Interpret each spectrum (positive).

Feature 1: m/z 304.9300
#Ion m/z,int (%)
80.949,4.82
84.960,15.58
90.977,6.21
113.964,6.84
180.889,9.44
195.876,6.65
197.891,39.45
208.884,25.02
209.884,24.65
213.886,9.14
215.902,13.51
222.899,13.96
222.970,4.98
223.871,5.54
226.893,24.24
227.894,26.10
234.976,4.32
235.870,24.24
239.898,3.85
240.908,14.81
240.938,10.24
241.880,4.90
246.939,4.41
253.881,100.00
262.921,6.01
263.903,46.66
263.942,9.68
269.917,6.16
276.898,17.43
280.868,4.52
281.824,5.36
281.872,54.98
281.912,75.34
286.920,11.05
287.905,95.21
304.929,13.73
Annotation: Reads as inorganic or metal-containing ion. RT = 18 s

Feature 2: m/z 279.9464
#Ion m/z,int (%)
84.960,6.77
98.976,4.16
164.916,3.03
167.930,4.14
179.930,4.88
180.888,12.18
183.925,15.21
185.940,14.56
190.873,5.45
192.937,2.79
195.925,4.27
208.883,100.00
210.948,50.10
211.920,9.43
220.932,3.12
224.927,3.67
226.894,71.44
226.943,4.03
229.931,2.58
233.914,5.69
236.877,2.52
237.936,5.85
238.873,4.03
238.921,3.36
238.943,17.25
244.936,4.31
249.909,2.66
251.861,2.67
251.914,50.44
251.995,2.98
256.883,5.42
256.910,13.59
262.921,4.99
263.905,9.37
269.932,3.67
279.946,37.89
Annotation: Reads as inorganic or metal-containing ion. RT = 18 s

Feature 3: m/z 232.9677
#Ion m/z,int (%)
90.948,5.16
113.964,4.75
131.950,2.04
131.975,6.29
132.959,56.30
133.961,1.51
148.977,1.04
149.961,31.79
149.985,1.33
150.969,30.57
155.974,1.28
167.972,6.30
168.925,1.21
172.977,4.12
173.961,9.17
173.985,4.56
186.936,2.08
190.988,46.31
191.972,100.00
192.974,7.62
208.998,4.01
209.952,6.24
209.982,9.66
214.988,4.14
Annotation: Reads as inorganic or metal-containing ion. RT = 20 s

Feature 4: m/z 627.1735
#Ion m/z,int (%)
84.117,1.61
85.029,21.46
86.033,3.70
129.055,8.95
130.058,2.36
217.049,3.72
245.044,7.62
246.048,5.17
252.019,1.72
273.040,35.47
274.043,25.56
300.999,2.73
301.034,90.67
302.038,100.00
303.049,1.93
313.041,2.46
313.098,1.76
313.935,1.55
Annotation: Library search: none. Formula: undetermined. By mass alone: 129.055 C6H9O3+, 85.029 C4H5O2+. RT = 227 s

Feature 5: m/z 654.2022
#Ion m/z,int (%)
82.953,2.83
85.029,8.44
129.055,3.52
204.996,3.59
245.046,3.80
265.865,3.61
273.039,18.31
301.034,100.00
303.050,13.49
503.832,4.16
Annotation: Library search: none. Tentative formulas, best first: C27H37NNaO16+ (score 0.23, explains 83%). By mass alone: 85.029 C4H5O2+. RT = 237 s

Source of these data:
Species named by the depositors: Psychotria insularum
Mass spectrometer: Q Exactive
Preparation in this study: Samples incubated with metal mix (500 uM or 1 mM iron) and analysed by LC-MS/MS on a Q Exactive.
Dose: 500 uM
Material: purified rutin
Treatment: metal mix with iron, 500 uM
Study: 10142020 Fe binding compounds
Keywords: psychotria insularum, leaf extract, iron-binding, flavonol glycosides
